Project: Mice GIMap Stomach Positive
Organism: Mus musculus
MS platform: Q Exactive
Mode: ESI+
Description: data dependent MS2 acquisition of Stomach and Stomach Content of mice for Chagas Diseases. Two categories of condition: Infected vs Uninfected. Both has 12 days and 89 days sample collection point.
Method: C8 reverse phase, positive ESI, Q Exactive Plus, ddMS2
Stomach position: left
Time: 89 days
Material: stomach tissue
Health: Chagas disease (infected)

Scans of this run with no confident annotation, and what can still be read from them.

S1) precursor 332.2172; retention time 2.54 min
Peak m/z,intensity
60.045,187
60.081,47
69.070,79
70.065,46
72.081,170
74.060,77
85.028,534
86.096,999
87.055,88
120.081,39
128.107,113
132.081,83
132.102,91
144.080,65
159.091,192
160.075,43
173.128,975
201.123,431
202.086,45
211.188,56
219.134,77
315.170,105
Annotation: Ion C15H30N3O5+, likely [M+H]+ of C15H29N3O5; structure open. Estimated probability 0.94.
Candidates for C15H29N3O5 [M+H]+, with the chance of each: Ser-Ile-Ile, CCC(C)C(NC(=O)C(NC(=O)C(N)CO)C(C)CC)C(=O)O (6%) | Ser-Leu-Leu, CC(C)CC(NC(=O)C(CC(C)C)NC(=O)C(N)CO)C(=O)O (5%) | Ser-Leu-Ile, CCC(C)C(NC(=O)C(CC(C)C)NC(=O)C(N)CO)C(=O)O (4%) | none of these (85%)
Assigned peaks: 60.045 C2H6NO+ | 60.081 C3H10N+ | 69.070 C5H9+ | 70.065 C4H8N+ | 72.081 C4H10N+ | 74.060 C3H8NO+ | 85.028 C4H5O2+ | 86.096 C5H12N+ | 87.055 C3H7N2O+ | 128.107 C7H14NO+ | 132.081 C9H10N+ | 132.102 C6H14NO2+ | 144.080 C10H10N+ | 159.091 C10H11N2+ | 160.075 C10H10NO+ | 173.128 C8H17N2O2+ | 201.123 C9H17N2O3+ | 219.134 C9H19N2O4+

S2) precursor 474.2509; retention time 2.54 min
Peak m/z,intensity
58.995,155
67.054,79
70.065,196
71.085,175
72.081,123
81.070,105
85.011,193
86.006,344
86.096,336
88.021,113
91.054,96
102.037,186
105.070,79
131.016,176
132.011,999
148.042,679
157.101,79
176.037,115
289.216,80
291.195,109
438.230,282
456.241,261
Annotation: Ion C23H40NO7S+, likely [M+H]+ of C23H39NO7S; structure open. Likely class: Carboxylic acids and derivatives. Estimated probability 0.86.
Assigned peaks: 58.995 C2H3S+ | 67.054 C5H7+ | 70.065 C4H8N+ | 71.085 C5H11+ | 72.081 C4H10N+ | 81.070 C6H9+ | 85.011 C4H5S+ | 86.006 C3H4NS+ | 86.096 C5H12N+ | 88.021 C3H6NS+ | 91.054 C7H7+ | 102.037 C4H8NS+ | 105.070 C8H9+ | 131.016 C5H7O2S+ | 132.011 C4H6NO2S+ | 148.042 C5H10NO2S+ | 157.101 C12H13+ | 176.037 C6H10NO3S+ | 289.216 C19H29O2+ | 291.195 C18H27O3+ | 438.230 C23H36NO5S+ loss of 2 H2O | 456.241 C23H38NO6S+ loss of H2O

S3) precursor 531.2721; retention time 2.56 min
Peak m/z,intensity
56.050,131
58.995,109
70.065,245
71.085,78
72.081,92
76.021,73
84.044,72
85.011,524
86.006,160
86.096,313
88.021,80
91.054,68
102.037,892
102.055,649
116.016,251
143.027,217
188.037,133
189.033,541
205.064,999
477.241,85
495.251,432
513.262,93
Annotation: Best ion formula, uncertain: C25H43N2O8S+. This ion alone may not settle the call. Estimated probability 0.61.
Assigned peaks: 56.050 C3H6N+ | 58.995 C2H3S+ | 70.065 C4H8N+ | 71.085 C5H11+ | 72.081 C4H10N+ | 76.021 C2H6NS+ | 84.044 C4H6NO+ | 85.011 C4H5S+ | 86.006 C3H4NS+ | 86.096 C5H12N+ | 88.021 C3H6NS+ | 91.054 C7H7+ | 102.037 C4H8NS+ | 102.055 C4H8NO2+ | 116.016 C4H6NOS+ | 143.027 C5H7N2OS+ | 188.037 C7H10NO3S+ | 477.241 C25H37N2O5S+ loss of 3 H2O | 495.251 C25H39N2O6S+ loss of 2 H2O | 513.262 C25H41N2O7S+ loss of H2O

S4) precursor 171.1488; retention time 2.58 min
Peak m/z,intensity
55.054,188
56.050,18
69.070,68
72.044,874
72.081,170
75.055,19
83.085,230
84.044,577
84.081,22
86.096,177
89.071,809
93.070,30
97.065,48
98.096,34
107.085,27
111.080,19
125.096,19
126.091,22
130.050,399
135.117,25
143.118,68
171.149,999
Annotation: Ion C9H19N2O+, likely [M+H]+ of C9H18N2O; structure open. Estimated probability 0.77.
Candidates for C9H18N2O [M+H]+, with the chance of each: 3-Cyclohexyl-1,1-dimethylurea, CN(C)C(=O)NC1CCCCC1 (41%) | none of these (59%)
Assigned peaks: 55.054 C4H7+ | 69.070 C5H9+ | 72.044 C3H6NO+ loss of C6H13N | 72.081 C4H10N+ loss of C5H9NO | 83.085 C6H11+ loss of C3H8N2O | 84.044 C4H6NO+ loss of C5H13N | 86.096 C5H12N+ loss of C4H7NO | 89.071 C3H9N2O+ loss of C6H10 | 97.065 C6H9O+ loss of C3H10N2 | 143.118 C7H15N2O+ loss of C2H4 | 171.149 C9H19N2O+ precursor

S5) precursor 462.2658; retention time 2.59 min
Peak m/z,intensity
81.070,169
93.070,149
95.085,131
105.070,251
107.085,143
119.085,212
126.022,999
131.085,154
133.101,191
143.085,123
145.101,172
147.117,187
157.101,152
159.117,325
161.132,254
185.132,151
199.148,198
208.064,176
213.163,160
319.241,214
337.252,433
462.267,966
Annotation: Best ion formula, uncertain: C26H40NO4S+. Estimated probability 0.64.
Assigned peaks: 81.070 C6H9+ | 93.070 C7H9+ | 95.085 C7H11+ | 105.070 C8H9+ | 107.085 C8H11+ | 119.085 C9H11+ | 126.022 C2H8NO3S+ | 131.085 C10H11+ | 133.101 C10H13+ | 143.085 C11H11+ | 145.101 C11H13+ | 147.117 C11H15+ | 157.101 C12H13+ | 159.117 C12H15+ | 161.132 C12H17+ | 185.132 C14H17+ | 199.148 C15H19+ | 208.064 C7H14NO4S+ | 213.163 C16H21+ | 319.241 C24H31+ | 337.252 C24H33O+ | 462.267 C26H40NO4S+ precursor

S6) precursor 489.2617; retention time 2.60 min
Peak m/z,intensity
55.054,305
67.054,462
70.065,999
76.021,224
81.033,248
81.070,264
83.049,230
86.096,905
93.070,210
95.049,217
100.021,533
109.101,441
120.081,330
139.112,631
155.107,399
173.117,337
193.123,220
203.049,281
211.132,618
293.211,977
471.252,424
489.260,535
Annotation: Precursor loses H2O to 471.252. Ranked ion formulas (unconfirmed): C23H41N2O7S+, score 0.83. If right, neutral C23H40N2O7S, [M+H]+. Assuming C23H41N2O7S+: assigned ions: 471.252 C23H39N2O6S+, 293.211 C18H29O3+, 211.132 C12H19O3+, 193.123 C12H17O2+, 173.117 C9H17O3+, 155.107 C9H15O2+, 139.112 C9H15O+, 120.081 C8H10N+, 109.101 C8H13+, 100.021 C4H6NS+, 95.049 C6H7O+, 93.070 C7H9+, 86.096 C5H12N+, 83.049 C5H7O+, 81.070 C6H9+, 81.033 C5H5O+, 76.021 C2H6NS+, 70.065 C4H8N+, 67.054 C5H7+, 55.054 C4H7+. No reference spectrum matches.

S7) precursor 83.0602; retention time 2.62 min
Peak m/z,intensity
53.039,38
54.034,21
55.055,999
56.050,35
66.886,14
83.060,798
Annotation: Ion C4H7N2+, likely [M+H]+ of C4H6N2; structure open.

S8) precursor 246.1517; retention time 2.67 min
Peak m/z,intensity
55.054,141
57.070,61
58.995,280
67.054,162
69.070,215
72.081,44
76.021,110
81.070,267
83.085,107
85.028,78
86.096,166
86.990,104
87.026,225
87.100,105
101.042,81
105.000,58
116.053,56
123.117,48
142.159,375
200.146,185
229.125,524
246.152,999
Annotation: Tentatively 2-octyl-1,3-thiazolidine-4-carboxylic acid, CCCCCCCCC1NC(C(=O)O)CS1 (C12H23NO2S, [M+H]+). Estimated probability 0.70.
Candidates for C12H23NO2S [M+H]+, with the chance of each: 2-octyl-1,3-thiazolidine-4-carboxylic acid, CCCCCCCCC1NC(C(=O)O)CS1 (70%) | none of these (30%)
Assigned peaks: 55.054 C4H7+ | 57.070 C4H9+ | 58.995 C2H3S+ | 67.054 C5H7+ | 69.070 C5H9+ | 72.081 C4H10N+ | 76.021 C2H6NS+ | 81.070 C6H9+ | 83.085 C6H11+ | 85.028 C4H5O2+ | 86.096 C5H12N+ | 86.990 C3H3OS+ | 87.026 C4H7S+ | 101.042 C5H9S+ | 105.000 C3H5O2S+ | 116.053 C5H10NS+ | 123.117 C9H15+ | 142.159 C9H20N+ | 200.146 C11H22NS+ loss of CH2O2 | 229.125 C12H21O2S+ loss of NH3 | 246.152 C12H24NO2S+ precursor

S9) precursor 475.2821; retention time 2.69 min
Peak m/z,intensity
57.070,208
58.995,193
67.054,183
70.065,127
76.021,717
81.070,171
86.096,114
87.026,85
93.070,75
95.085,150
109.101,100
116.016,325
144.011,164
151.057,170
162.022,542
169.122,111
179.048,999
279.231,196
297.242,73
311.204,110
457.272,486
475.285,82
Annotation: Best ion formula, uncertain: C23H43N2O6S+. Estimated probability 0.85.
Assigned peaks: 57.070 C4H9+ | 58.995 C2H3S+ | 67.054 C5H7+ | 70.065 C4H8N+ | 76.021 C2H6NS+ | 81.070 C6H9+ | 86.096 C5H12N+ | 87.026 C4H7S+ | 93.070 C7H9+ | 95.085 C7H11+ | 109.101 C8H13+ | 116.016 C4H6NOS+ | 144.011 C5H6NO2S+ | 151.057 C9H11S+ | 162.022 C5H8NO3S+ | 169.122 C10H17O2+ | 279.231 C18H31O2+ | 297.242 C18H33O3+ | 311.204 C18H31O2S+ | 457.272 C23H41N2O5S+ loss of H2O | 475.285 C23H43N2O6S+ precursor

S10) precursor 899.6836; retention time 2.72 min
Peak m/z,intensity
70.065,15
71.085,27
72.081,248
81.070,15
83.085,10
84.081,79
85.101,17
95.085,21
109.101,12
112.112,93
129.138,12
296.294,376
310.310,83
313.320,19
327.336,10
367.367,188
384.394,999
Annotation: Fragments with one fitting formula: 112.112 C7H14N+, 84.081 C5H10N+, 72.081 C4H10N+. No formula scored well. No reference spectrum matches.

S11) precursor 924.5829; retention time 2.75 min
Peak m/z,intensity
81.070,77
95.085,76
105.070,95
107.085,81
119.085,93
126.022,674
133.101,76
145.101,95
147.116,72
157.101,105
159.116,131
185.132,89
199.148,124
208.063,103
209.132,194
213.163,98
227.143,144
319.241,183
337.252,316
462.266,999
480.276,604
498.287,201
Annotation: Fragments with one fitting formula: 159.116 C12H15+, 157.101 C12H13+, 147.116 C11H15+, 145.101 C11H13+, 133.101 C10H13+, 119.085 C9H11+, 107.085 C8H11+, 105.070 C8H9+, 95.085 C7H11+, 81.070 C6H9+. No formula scored well. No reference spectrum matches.

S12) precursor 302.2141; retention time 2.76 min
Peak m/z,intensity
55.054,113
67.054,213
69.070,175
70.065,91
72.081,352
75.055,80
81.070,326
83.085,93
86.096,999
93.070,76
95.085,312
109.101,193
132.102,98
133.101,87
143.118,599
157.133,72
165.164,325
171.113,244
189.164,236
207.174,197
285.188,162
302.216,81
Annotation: Best ion formula, uncertain: C16H32NO2S+. This scan alone may not settle the call. Estimated probability 0.79.
Assigned peaks: 55.054 C4H7+ | 67.054 C5H7+ | 69.070 C5H9+ | 70.065 C4H8N+ | 72.081 C4H10N+ | 81.070 C6H9+ | 83.085 C6H11+ | 86.096 C5H12N+ | 93.070 C7H9+ | 95.085 C7H11+ | 109.101 C8H13+ | 132.102 C6H14NO2+ | 133.101 C10H13+ | 165.164 C12H21+ | 189.164 C14H21+ | 207.174 C14H23O+ loss of C2H9NOS | 285.188 C16H29O2S+ loss of NH3 | 302.216 C16H32NO2S+ precursor

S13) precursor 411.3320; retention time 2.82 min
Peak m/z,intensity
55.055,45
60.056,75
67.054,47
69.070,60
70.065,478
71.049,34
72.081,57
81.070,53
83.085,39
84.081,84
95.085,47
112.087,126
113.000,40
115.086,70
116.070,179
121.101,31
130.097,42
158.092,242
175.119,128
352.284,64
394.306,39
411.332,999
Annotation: Tentatively the lipid FA 16:1 amide of arginine (C22H42N4O3, [M+H]+). Estimated probability 0.79.
Assigned peaks: 55.055 C4H7+ | 67.054 C5H7+ | 69.070 C5H9+ | 70.065 C4H8N+ | 71.049 C4H7O+ | 72.081 C4H10N+ | 81.070 C6H9+ | 83.085 C6H11+ | 84.081 C5H10N+ | 95.085 C7H11+ | 112.087 C5H10N3+ | 115.086 C5H11N2O+ | 116.070 C5H10NO2+ | 121.101 C9H13+ | 130.097 C5H12N3O+ | 158.092 C6H12N3O2+ | 175.119 C6H15N4O2+ | 352.284 C21H38NO3+ loss of CH5N3 | 394.306 C22H40N3O3+ loss of NH3 | 411.332 C22H43N4O3+ precursor

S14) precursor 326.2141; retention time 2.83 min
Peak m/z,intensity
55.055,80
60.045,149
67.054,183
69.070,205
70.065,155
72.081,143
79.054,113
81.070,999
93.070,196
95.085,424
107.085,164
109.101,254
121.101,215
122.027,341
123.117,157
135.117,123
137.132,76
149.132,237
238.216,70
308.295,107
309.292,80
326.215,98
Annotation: Tentatively S-farnesylcysteine, CC(C)=CCCC(C)=CCCC(C)=CCSCC(N)C(=O)O (C18H31NO2S, [M+H]+). Likely class: Prenol lipids. Estimated probability 0.69.
Candidates for C18H31NO2S [M+H]+, with the chance of each: S-farnesylcysteine, CC(C)=CCCC(C)=CCCC(C)=CCSCC(N)C(=O)O (69%) | CC(C)=CCCC(C)=CCCC(C)=CCNC(CS)C(=O)O (8%) | none of these (23%)
Assigned peaks: 55.055 C4H7+ | 60.045 C2H6NO+ | 67.054 C5H7+ | 69.070 C5H9+ | 70.065 C4H8N+ | 72.081 C4H10N+ | 79.054 C6H7+ | 81.070 C6H9+ | 93.070 C7H9+ | 95.085 C7H11+ | 107.085 C8H11+ | 109.101 C8H13+ | 121.101 C9H13+ | 122.027 C3H8NO2S+ | 123.117 C9H15+ | 135.117 C10H15+ | 137.132 C10H17+ | 149.132 C11H17+ | 238.216 C15H28NO+ loss of C3H4OS | 326.215 C18H32NO2S+ precursor

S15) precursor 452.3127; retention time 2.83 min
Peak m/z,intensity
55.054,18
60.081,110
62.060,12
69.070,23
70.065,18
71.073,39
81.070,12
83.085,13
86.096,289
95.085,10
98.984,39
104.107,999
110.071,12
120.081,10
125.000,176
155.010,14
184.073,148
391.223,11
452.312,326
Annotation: Ion C22H47NO6P+, likely [M+H]+ of C22H46NO6P; structure open. Estimated probability 0.96.
Assigned peaks: 60.081 C3H10N+ | 86.096 C5H12N+ | 104.107 C5H14NO+ | 125.000 C2H6O4P+ | 184.073 C5H15NO4P+ | 452.312 C22H47NO6P+ precursor
